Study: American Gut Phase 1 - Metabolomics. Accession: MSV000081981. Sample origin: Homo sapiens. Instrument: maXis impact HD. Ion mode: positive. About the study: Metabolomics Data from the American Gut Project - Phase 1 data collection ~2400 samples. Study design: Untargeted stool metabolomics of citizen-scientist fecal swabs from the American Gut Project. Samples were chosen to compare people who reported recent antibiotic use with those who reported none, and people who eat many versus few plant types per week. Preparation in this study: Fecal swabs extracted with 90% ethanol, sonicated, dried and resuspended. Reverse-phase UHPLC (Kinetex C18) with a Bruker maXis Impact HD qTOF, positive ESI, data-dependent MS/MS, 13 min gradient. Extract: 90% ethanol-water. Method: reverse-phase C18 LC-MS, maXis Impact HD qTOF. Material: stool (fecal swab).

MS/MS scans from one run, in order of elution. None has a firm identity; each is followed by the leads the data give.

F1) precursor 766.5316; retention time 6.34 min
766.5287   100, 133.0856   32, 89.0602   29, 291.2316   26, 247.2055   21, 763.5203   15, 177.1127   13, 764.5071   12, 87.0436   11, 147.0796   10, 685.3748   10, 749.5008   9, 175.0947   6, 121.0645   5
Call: Fragment formulas: 291.2316 C19H31O2+, 247.2055 C17H27O+, 177.1127 C8H17O4+, 89.0602 C4H9O2+. Tentative composition C39H76NO13+.
Possible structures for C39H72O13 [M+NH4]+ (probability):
CCCCCCCCCc1ccc(OCCOCCOCCOCCOCCOCCOCCOCCOCCOCCOCCOCCO)cc1, p=0.48
none of these, p=0.52

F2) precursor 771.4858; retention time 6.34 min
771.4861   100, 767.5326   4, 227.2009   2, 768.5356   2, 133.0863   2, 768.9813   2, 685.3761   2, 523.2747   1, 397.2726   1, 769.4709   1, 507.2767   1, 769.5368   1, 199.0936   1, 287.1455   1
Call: Fragments: 685.3761 C33H58NaO13+, 507.2767 C22H44NaO11+, 287.1455 C12H24NaO6+, 227.2009 C14H27O2+, 199.0936 C8H16NaO4+. Tentative composition C39H72NaO13+.

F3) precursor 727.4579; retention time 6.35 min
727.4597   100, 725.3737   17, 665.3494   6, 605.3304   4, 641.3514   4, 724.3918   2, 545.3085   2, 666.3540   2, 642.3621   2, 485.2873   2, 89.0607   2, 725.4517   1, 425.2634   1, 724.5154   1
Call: Ion formula C37H68NaO12+; adduct and structure open. This ion alone may not settle the call.

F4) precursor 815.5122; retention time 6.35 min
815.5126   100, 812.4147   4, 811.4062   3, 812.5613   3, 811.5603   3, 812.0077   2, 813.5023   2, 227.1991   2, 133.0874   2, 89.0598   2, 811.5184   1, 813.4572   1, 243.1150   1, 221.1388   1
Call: Tentative composition C41H76NaO14+. This ion alone may not settle the call.

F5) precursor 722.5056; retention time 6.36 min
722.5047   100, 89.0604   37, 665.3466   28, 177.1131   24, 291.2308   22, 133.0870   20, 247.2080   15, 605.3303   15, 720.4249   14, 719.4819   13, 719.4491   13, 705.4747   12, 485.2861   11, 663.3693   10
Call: Ion formula C37H72NO12+; adduct and structure open. A better scan would help confirm this.

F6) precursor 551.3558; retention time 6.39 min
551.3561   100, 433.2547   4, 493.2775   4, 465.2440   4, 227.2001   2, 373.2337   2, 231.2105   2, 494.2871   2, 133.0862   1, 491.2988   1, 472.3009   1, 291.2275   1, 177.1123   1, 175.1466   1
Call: Tentative composition C31H51O8+. A better scan would help confirm this.

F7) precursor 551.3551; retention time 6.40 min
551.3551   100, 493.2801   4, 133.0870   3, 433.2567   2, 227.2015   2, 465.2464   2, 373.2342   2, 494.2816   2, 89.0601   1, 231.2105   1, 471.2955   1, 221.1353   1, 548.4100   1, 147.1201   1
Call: Tentative composition C31H51O8+. A better scan would help confirm this.

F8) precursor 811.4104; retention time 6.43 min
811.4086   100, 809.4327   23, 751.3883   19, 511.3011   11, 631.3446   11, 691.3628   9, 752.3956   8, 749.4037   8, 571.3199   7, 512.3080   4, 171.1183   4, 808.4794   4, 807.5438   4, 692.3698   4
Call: Tentative composition C39H64NaO16+. A better scan would help confirm this.

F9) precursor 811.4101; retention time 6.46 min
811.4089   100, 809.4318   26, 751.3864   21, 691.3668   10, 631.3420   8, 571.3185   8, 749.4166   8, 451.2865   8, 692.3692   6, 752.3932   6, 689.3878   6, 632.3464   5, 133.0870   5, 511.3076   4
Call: Tentative composition C39H64NaO16+. A better scan would help confirm this.

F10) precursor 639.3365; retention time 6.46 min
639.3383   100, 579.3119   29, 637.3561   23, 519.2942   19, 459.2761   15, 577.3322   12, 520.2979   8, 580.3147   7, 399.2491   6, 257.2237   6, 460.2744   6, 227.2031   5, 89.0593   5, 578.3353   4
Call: Tentative composition C31H52NaO12+. A better scan would help confirm this.

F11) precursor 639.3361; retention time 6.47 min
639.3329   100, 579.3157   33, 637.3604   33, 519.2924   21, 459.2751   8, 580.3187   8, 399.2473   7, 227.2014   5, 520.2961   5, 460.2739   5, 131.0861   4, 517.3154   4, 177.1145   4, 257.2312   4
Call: Tentative composition C31H52NaO12+. A better scan would help confirm this.

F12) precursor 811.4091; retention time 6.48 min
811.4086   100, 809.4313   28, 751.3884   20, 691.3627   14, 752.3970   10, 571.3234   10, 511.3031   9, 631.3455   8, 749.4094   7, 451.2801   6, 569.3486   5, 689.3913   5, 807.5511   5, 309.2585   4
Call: Tentative composition C39H64NaO16+. A better scan would help confirm this.

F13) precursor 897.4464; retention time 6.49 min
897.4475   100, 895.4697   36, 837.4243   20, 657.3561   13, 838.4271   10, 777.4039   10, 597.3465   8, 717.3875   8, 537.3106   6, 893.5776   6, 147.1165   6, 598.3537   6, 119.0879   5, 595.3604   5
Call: Tentative composition C43H70NaO18+. A better scan would help confirm this.

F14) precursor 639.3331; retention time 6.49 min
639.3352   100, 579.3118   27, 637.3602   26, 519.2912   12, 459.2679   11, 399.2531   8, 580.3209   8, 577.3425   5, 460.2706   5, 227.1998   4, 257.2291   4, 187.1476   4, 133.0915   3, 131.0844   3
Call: Tentative composition C31H52NaO12+. A better scan would help confirm this.

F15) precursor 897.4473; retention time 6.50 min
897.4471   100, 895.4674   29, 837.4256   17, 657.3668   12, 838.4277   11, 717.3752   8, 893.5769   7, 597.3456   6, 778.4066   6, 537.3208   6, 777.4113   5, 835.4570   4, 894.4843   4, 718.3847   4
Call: Tentative composition C43H70NaO18+. A better scan would help confirm this.
